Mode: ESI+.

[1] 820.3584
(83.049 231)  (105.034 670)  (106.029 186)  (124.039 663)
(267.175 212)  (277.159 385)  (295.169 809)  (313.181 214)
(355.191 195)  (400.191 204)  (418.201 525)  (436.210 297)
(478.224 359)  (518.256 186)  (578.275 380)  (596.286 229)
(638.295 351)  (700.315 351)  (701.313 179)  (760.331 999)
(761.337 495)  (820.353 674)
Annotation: C44H54NO14+; most likely C44H53NO14 as [M+H]+. No structure assigned. Elutes at 7.2 min.
Peak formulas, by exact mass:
- 820.353 C44H54NO14+ precursor
- 760.331 C42H50NO12+ loss of C2H4O2
- 701.313 C37H49O13+
- 700.315 C40H46NO10+
- 436.210 C26H30NO5+
- 418.201 C26H28NO4+
- 355.191 C22H27O4+
- 313.181 C20H25O3+
- 295.169 C20H23O2+
- 277.159 C20H21O+
- 267.175 C19H23O+
- 124.039 C6H6NO2+
- 106.029 C6H4NO+
- 105.034 C7H5O+
- 83.049 C5H7O+

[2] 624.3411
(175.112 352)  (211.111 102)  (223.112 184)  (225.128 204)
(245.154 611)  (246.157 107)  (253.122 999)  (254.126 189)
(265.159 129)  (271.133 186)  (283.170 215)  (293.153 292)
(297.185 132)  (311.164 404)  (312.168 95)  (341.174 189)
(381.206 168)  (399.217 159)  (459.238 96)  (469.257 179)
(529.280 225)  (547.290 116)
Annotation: C32H50NO11+; most likely C32H46O11 as [M+NH4]+. No structure assigned. A better scan would help confirm this. Elutes at 7.2 min.
Peak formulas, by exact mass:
- 547.290 C30H43O9+ loss of C2H7NO2
- 529.280 C30H41O8+ loss of C2H9NO3
- 459.238 C26H35O7+
- 341.174 C21H25O4+
- 311.164 C20H23O3+
- 297.185 C20H25O2+
- 293.153 C20H21O2+
- 283.170 C19H23O2+
- 271.133 C17H19O3+
- 265.159 C19H21O+
- 253.122 C17H17O2+
- 245.154 C16H21O2+
- 225.128 C16H17O+
- 223.112 C16H15O+
- 211.111 C15H15O+
- 175.112 C12H15O+

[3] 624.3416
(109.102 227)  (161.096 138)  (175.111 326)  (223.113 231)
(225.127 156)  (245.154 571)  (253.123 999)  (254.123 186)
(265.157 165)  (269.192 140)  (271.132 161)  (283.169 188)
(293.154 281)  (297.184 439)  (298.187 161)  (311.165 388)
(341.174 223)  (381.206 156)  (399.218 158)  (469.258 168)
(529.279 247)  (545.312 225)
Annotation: C32H50NO11+; most likely C32H46O11 as [M+NH4]+. No structure assigned. A better scan would help confirm this. Elutes at 7.3 min.
Peak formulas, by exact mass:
- 545.312 C31H45O8+ loss of CH5NO3
- 529.279 C30H41O8+ loss of C2H9NO3
- 469.258 C21H41O11+
- 341.174 C21H25O4+
- 311.165 C20H23O3+
- 297.184 C20H25O2+
- 293.154 C20H21O2+
- 283.169 C19H23O2+
- 271.132 C17H19O3+
- 269.192 C19H25O+
- 265.157 C19H21O+
- 254.123 C9H20NO7+
- 253.123 C17H17O2+
- 245.154 C16H21O2+
- 225.127 C16H17O+
- 223.113 C16H15O+
- 175.111 C12H15O+
- 161.096 C11H13O+
- 109.102 C8H13+

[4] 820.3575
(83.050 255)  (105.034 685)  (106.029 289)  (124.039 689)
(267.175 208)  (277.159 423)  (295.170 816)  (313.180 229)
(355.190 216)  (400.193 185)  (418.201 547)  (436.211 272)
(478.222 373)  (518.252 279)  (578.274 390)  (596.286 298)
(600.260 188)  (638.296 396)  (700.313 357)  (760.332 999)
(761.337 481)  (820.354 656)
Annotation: C44H54NO14+; most likely C44H53NO14 as [M+H]+. No structure assigned. Elutes at 7.3 min.
Peak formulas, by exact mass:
- 820.354 C44H54NO14+ precursor
- 760.332 C42H50NO12+ loss of C2H4O2
- 700.313 C40H46NO10+
- 518.252 C31H36NO6+
- 436.211 C26H30NO5+
- 355.190 C22H27O4+
- 313.180 C20H25O3+
- 295.170 C20H23O2+
- 277.159 C20H21O+
- 267.175 C19H23O+
- 124.039 C6H6NO2+
- 106.029 C6H4NO+
- 105.034 C7H5O+
- 83.050 C5H7O+

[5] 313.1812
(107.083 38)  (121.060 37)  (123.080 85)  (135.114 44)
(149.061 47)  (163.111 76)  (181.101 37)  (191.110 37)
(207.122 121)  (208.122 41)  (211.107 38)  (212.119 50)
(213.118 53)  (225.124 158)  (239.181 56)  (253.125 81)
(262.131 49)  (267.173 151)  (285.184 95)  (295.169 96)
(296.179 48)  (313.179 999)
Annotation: Ion formula probably C20H25O3+. May be an in-source fragment. Elutes at 7.3 min.
Peak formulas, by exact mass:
- 313.179 C20H25O3+ precursor
- 295.169 C20H23O2+ loss of H2O
- 285.184 C19H25O2+ loss of CO
- 267.173 C19H23O+ loss of CH2O2
- 239.181 C18H23+ loss of C2H2O3
- 181.101 C14H13+
- 163.111 C11H15O+
- 149.061 C9H9O2+
- 123.080 C8H11O+

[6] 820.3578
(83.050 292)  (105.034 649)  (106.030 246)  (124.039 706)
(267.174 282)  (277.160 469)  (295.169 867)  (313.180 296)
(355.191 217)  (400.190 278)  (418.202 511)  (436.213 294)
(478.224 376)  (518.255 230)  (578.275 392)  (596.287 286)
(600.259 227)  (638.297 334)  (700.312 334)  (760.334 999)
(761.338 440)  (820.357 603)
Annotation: C44H54NO14+; most likely C44H53NO14 as [M+H]+. No structure assigned. Elutes at 7.3 min.
Peak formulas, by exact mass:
- 820.357 C44H54NO14+ precursor
- 760.334 C42H50NO12+ loss of C2H4O2
- 700.312 C40H46NO10+
- 638.297 C35H44NO10+
- 400.190 C26H26NO3+
- 355.191 C22H27O4+
- 313.180 C20H25O3+
- 295.169 C20H23O2+
- 277.160 C20H21O+
- 267.174 C19H23O+
- 124.039 C6H6NO2+
- 106.030 C6H4NO+
- 105.034 C7H5O+
- 83.050 C5H7O+

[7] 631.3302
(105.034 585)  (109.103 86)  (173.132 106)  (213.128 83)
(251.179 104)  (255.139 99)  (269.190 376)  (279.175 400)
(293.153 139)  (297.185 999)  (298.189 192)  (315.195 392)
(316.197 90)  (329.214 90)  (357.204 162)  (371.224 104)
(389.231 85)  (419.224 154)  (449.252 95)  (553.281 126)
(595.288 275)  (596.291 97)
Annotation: Ion formula probably C33H47N2O10+. This ion alone may not settle the call. Elutes at 7.3 min.
Peak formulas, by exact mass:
- 553.281 C32H41O8+ loss of CH6N2O2
- 315.195 C20H27O3+
- 297.185 C20H25O2+
- 293.153 C20H21O2+
- 279.175 C20H23O+
- 269.190 C19H25O+
- 255.139 C17H19O2+
- 251.179 C19H23+
- 213.128 C15H17O+
- 173.132 C13H17+
- 105.034 C7H5O+

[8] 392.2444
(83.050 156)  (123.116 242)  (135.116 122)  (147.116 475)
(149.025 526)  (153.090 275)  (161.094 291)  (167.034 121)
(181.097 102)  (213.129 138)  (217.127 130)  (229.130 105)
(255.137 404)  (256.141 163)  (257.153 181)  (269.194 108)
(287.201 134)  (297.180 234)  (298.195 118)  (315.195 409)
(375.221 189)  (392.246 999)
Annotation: Ion formula probably C22H34NO5+. Elutes at 7.4 min.
Peak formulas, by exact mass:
- 392.246 C22H34NO5+ precursor
- 315.195 C20H27O3+ loss of C2H7NO2
- 287.201 C19H27O2+
- 257.153 C17H21O2+
- 213.129 C15H17O+
- 167.034 C8H7O4+
- 161.094 C11H13O+
- 153.090 C9H13O2+
- 149.025 C8H5O3+
- 147.116 C11H15+
- 135.116 C10H15+
- 123.116 C9H15+
- 83.050 C5H7O+

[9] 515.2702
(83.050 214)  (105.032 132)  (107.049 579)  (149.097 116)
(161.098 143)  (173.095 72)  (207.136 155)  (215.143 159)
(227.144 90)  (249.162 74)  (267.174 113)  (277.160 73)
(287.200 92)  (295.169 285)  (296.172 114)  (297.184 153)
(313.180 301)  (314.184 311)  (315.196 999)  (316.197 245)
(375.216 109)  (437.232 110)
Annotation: Ion formula probably C29H39O8+. A better scan would help confirm this. Elutes at 7.4 min.
Peak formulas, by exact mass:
- 437.232 C27H33O5+ loss of C2H6O3
- 375.216 C22H31O5+
- 315.196 C20H27O3+
- 313.180 C20H25O3+
- 297.184 C20H25O2+
- 295.169 C20H23O2+
- 287.200 C19H27O2+
- 277.160 C20H21O+
- 267.174 C19H23O+
- 249.162 C19H21+
- 227.144 C16H19O+
- 215.143 C15H19O+
- 207.136 C13H19O2+
- 173.095 C12H13O+
- 149.097 C10H13O+
- 107.049 C7H7O+
- 105.032 C7H5O+
- 83.050 C5H7O+

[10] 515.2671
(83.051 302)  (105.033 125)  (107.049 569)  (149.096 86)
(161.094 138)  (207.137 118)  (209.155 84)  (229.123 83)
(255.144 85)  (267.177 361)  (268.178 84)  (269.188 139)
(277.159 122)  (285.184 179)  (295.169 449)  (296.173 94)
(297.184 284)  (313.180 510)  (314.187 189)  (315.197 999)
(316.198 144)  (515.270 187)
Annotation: Ion formula probably C29H39O8+. A better scan would help confirm this. Elutes at 7.5 min.
Peak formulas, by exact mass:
- 315.197 C20H27O3+
- 313.180 C20H25O3+
- 297.184 C20H25O2+
- 295.169 C20H23O2+
- 285.184 C19H25O2+
- 277.159 C20H21O+
- 269.188 C19H25O+
- 255.144 C10H23O7+
- 229.123 C15H17O2+
- 209.155 C13H21O2+
- 207.137 C13H19O2+
- 161.094 C11H13O+
- 149.096 C10H13O+
- 107.049 C7H7O+
- 105.033 C7H5O+
- 83.051 C5H7O+

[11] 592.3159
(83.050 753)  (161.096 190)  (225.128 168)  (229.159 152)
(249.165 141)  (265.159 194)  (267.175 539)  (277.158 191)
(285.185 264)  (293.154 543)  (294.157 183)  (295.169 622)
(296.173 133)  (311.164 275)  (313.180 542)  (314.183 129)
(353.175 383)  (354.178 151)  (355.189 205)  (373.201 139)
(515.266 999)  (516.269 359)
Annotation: C31H46NO10+; most likely C31H42O10 as [M+NH4]+. No structure assigned. A better scan would help confirm this. Elutes at 7.5 min.
Peak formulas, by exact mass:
- 515.266 C29H39O8+ loss of C2H7NO2
- 373.201 C22H29O5+
- 355.189 C22H27O4+
- 353.175 C22H25O4+
- 313.180 C20H25O3+
- 311.164 C20H23O3+
- 295.169 C20H23O2+
- 293.154 C20H21O2+
- 285.185 C19H25O2+
- 277.158 C20H21O+
- 267.175 C19H23O+
- 265.159 C19H21O+
- 249.165 C19H21+
- 229.159 C16H21O+
- 225.128 C16H17O+
- 161.096 C11H13O+
- 83.050 C5H7O+

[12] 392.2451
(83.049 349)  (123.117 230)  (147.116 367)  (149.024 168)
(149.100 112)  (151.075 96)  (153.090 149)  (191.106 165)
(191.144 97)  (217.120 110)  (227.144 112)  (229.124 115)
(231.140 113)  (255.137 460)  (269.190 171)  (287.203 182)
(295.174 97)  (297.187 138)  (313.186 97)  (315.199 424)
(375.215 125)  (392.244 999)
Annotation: Composition C22H34NO5+; not identified further. Elutes at 7.5 min.
Peak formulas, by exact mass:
- 392.244 C22H34NO5+ precursor
- 375.215 C22H31O5+ loss of NH3
- 297.187 C20H25O2+ loss of C2H9NO3
- 287.203 C19H27O2+
- 269.190 C19H25O+
- 231.140 C15H19O2+
- 229.124 C15H17O2+
- 227.144 C16H19O+
- 217.120 C14H17O2+
- 191.144 C13H19O+
- 191.106 C12H15O2+
- 153.090 C9H13O2+
- 151.075 C9H11O2+
- 149.024 C8H5O3+
- 147.116 C11H15+
- 123.117 C9H15+
- 83.049 C5H7O+

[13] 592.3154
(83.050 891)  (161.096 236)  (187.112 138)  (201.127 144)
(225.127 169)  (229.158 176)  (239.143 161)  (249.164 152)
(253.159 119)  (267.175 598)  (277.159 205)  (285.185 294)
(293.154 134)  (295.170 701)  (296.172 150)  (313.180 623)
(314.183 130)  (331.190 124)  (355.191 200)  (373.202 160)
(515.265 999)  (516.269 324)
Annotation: C31H46NO10+; most likely C31H42O10 as [M+NH4]+. No structure assigned. A better scan would help confirm this. Elutes at 7.5 min.
Peak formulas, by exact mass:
- 515.265 C29H39O8+ loss of C2H7NO2
- 355.191 C22H27O4+
- 331.190 C20H27O4+
- 313.180 C20H25O3+
- 295.170 C20H23O2+
- 293.154 C20H21O2+
- 285.185 C19H25O2+
- 277.159 C20H21O+
- 267.175 C19H23O+
- 253.159 C18H21O+
- 249.164 C19H21+
- 239.143 C17H19O+
- 229.158 C16H21O+
- 225.127 C16H17O+
- 201.127 C14H17O+
- 187.112 C13H15O+
- 161.096 C11H13O+
- 83.050 C5H7O+

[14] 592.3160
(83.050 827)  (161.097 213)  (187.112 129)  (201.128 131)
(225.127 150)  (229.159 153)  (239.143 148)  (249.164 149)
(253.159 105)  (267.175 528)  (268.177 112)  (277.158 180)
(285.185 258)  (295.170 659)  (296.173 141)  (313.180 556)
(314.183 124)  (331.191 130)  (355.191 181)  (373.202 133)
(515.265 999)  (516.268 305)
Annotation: C31H46NO10+; most likely C31H42O10 as [M+NH4]+. No structure assigned. A better scan would help confirm this. Elutes at 7.5 min.
Peak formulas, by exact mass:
- 515.265 C29H39O8+ loss of C2H7NO2
- 355.191 C22H27O4+
- 331.191 C20H27O4+
- 313.180 C20H25O3+
- 295.170 C20H23O2+
- 285.185 C19H25O2+
- 277.158 C20H21O+
- 267.175 C19H23O+
- 253.159 C18H21O+
- 249.164 C19H21+
- 239.143 C17H19O+
- 229.159 C16H21O+
- 225.127 C16H17O+
- 201.128 C14H17O+
- 187.112 C13H15O+
- 161.097 C11H13O+
- 83.050 C5H7O+

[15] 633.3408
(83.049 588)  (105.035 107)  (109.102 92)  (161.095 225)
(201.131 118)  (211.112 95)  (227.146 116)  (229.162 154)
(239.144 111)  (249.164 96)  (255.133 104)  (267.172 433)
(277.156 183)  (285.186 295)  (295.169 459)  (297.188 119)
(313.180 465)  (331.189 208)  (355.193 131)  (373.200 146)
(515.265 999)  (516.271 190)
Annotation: Ion formula probably C33H49N2O10+. This ion alone may not settle the call. Elutes at 7.5 min.
Peak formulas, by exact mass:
- 313.180 C20H25O3+
- 297.188 C13H29O7+
- 295.169 C20H23O2+
- 285.186 C19H25O2+
- 255.133 C12H19N2O4+
- 249.164 C19H21+
- 239.144 C17H19O+
- 211.112 C15H15O+
- 161.095 C11H13O+
- 109.102 C8H13+
- 83.049 C5H7O+

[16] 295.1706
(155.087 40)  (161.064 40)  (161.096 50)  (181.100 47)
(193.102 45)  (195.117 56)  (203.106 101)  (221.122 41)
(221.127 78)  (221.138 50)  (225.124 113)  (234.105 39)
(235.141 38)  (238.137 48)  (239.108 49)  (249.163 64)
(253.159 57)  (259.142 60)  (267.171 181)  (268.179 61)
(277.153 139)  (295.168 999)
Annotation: Ion formula probably C20H23O2+. Elutes at 7.5 min.

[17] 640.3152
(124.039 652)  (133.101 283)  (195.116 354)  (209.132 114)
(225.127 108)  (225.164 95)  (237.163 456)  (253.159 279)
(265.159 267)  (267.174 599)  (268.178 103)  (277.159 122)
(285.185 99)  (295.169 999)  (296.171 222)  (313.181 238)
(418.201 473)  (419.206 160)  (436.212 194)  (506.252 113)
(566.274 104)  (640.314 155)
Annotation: C35H46NO10+; most likely C35H45NO10 as [M+H]+. No structure assigned. A better scan would help confirm this. Elutes at 7.6 min.
Peak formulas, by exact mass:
- 640.314 C35H46NO10+ precursor
- 566.274 C32H40NO8+ loss of C3H6O2
- 506.252 C30H36NO6+
- 418.201 C26H28NO4+
- 313.181 C20H25O3+
- 295.169 C20H23O2+
- 285.185 C19H25O2+
- 277.159 C20H21O+
- 267.174 C19H23O+
- 265.159 C19H21O+
- 253.159 C18H21O+
- 237.163 C18H21+
- 225.164 C17H21+
- 225.127 C16H17O+
- 209.132 C16H17+
- 195.116 C15H15+
- 133.101 C10H13+
- 124.039 C6H6NO2+

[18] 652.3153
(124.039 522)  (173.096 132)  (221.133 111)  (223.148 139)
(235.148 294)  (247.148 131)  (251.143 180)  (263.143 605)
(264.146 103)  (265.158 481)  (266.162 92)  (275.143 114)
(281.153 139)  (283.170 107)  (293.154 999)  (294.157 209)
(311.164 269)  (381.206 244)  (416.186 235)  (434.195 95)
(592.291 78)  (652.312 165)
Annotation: Ion formula probably C36H46NO10+. A better scan would help confirm this. Elutes at 7.7 min.
Peak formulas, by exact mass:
- 652.312 C36H46NO10+ precursor
- 592.291 C34H42NO8+ loss of C2H4O2
- 434.195 C26H28NO5+
- 381.206 C24H29O4+
- 311.164 C20H23O3+
- 293.154 C20H21O2+
- 283.170 C19H23O2+
- 281.153 C19H21O2+
- 275.143 C20H19O+
- 265.158 C19H21O+
- 263.143 C19H19O+
- 251.143 C18H19O+
- 247.148 C19H19+
- 235.148 C18H19+
- 223.148 C17H19+
- 221.133 C17H17+
- 173.096 C12H13O+
- 124.039 C6H6NO2+

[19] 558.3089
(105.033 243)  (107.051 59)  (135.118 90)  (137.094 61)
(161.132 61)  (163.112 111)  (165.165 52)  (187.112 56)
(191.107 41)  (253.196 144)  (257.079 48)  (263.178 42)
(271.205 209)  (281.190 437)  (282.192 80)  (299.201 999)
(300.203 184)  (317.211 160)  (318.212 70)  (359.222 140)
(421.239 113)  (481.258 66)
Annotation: C31H44NO8+; most likely C31H40O8 as [M+NH4]+. No structure assigned. Elutes at 7.7 min.
Peak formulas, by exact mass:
- 481.258 C29H37O6+ loss of C2H7NO2
- 421.239 C27H33O4+
- 359.222 C22H31O4+
- 317.211 C20H29O3+
- 299.201 C20H27O2+
- 281.190 C20H25O+
- 271.205 C19H27O+
- 263.178 C20H23+
- 257.079 C15H13O4+
- 253.196 C19H25+
- 191.107 C12H15O2+
- 187.112 C13H15O+
- 165.165 C12H21+
- 163.112 C11H15O+
- 161.132 C12H17+
- 135.118 C10H15+
- 107.051 C7H7O+
- 105.033 C7H5O+

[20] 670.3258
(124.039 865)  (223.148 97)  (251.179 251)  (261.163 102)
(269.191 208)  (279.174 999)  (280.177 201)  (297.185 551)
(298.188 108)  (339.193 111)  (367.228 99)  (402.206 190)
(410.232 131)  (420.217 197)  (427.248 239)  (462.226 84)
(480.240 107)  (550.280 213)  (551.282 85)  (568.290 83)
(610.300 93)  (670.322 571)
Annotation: C36H48NO11+; most likely C36H47NO11 as [M+H]+. No structure assigned. Elutes at 7.8 min.
Structure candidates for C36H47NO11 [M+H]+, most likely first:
- C=C1CC(OC(C)=O)C(OC(=O)c2cccnc2)C(C)(C)C=CC(C)C(=O)C2(OC(C)=O)CC(C)C(OC(=O)C(C)C)C2C1OC(C)=O (23%)
- Esulatin M, (rel)-, C=C1C(OC(=O)C(C)C)CC(OC(=O)c2cccnc2)C(C)(C)C=CC(C)C(=O)C2(OC(C)=O)CC(C)C(OC(C)=O)C2C1OC(C)=O (9%)
- other (68%)
Peak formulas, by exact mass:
- 670.322 C36H48NO11+ precursor
- 610.300 C34H44NO9+ loss of C2H4O2
- 568.290 C32H42NO8+
- 550.280 C32H40NO7+
- 462.226 C28H32NO5+
- 420.217 C26H30NO4+
- 410.232 C25H32NO4+
- 402.206 C26H28NO3+
- 339.193 C22H27O3+
- 297.185 C20H25O2+
- 279.174 C20H23O+
- 269.191 C19H25O+
- 261.163 C20H21+
- 251.179 C19H23+
- 223.148 C17H19+
- 124.039 C6H6NO2+

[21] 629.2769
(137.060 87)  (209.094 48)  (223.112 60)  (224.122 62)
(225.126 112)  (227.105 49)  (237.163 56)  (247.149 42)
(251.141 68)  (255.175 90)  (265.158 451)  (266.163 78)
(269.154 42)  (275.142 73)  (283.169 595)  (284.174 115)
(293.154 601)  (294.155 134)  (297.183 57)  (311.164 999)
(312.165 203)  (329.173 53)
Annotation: [M+H]+ of C37H40O9; a weak lead is Resiniferatoxin, C=C(C)C12CC(C)C34OC(Cc5ccccc5)(OC1C3C=C(COC(=O)Cc1ccc(O)c(OC)c1)CC1(O)C(=O)C(C)=CC14)O2 or something close to it. Elutes at 7.8 min.
Structure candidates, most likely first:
- Resiniferatoxin, C=C(C)C12CC(C)C34OC(Cc5ccccc5)(OC1C3C=C(COC(=O)Cc1ccc(O)c(OC)c1)CC1(O)C(=O)C(C)=CC14)O2 as [M+H]+ (16%)
- C=C(C)C1(O)CC(C)C2(O)C(C=C(COC(=O)Cc3ccc(O)c(OC)c3)CC3(O)C(=O)C(C)=CC32)C1OC(=O)Cc1ccccc1 as [M+H-H2O]+ (10%)
- Proresiniferatoxin, C=C(C)C1(O)CC(C)C2(O)C(C=C(COC(=O)Cc3cc(O)cc(OC)c3)CC3(O)C(=O)C(C)=CC32)C1OC(=O)Cc1ccccc1 as [M+H-H2O]+ (4%)
- C=C(C)C1C(OC(=O)Cc2ccccc2)=CC(C)C2(O)C1C=C(COC(=O)Cc1ccc(O)c(OC)c1)CC1(O)C(=O)C(C)=CC12 as [M+H]+ (3%)
- other (67%)
Peak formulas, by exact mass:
- 329.173 C20H25O4+
- 311.164 C20H23O3+
- 297.183 C20H25O2+
- 293.154 C20H21O2+
- 283.169 C19H23O2+
- 275.142 C20H19O+
- 269.154 C18H21O2+
- 265.158 C19H21O+
- 255.175 C18H23O+
- 251.141 C18H19O+
- 247.149 C19H19+
- 237.163 C18H21+
- 227.105 C15H15O2+
- 225.126 C16H17O+
- 223.112 C16H15O+
- 209.094 C15H13O+
- 137.060 C8H9O2+

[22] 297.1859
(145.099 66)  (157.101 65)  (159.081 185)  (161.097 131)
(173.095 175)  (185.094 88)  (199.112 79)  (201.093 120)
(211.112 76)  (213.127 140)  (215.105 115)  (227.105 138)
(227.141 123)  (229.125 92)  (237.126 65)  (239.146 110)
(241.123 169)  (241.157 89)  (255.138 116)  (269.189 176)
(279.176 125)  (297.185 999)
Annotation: Composition C20H25O2+; not identified further. A better scan would help confirm this. Elutes at 7.8 min.
Peak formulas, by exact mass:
- 297.185 C20H25O2+ precursor
- 279.176 C20H23O+ loss of H2O
- 269.189 C19H25O+ loss of CO
- 255.138 C17H19O2+ loss of C3H6
- 241.157 C17H21O+ loss of C3H4O
- 241.123 C16H17O2+ loss of C4H8
- 237.126 C17H17O+ loss of C3H8O
- 227.141 C16H19O+ loss of C4H6O
- 227.105 C15H15O2+ loss of C5H10
- 215.105 C14H15O2+ loss of C6H10
- 213.127 C15H17O+ loss of C5H8O
- 211.112 C15H15O+ loss of C5H10O
- 201.093 C13H13O2+ loss of C7H12
- 199.112 C14H15O+ loss of C6H10O
- 185.094 C13H13O+
- 173.095 C12H13O+
- 161.097 C11H13O+
- 159.081 C11H11O+
- 157.101 C12H13+
- 145.099 C11H13+

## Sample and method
Acquired on: Maxis II q-TOF
Preparation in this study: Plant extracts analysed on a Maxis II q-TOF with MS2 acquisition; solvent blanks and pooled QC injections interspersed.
Run type: pooled QC
Project: Various plant parts
Keywords: Euphorbia, LC-MS
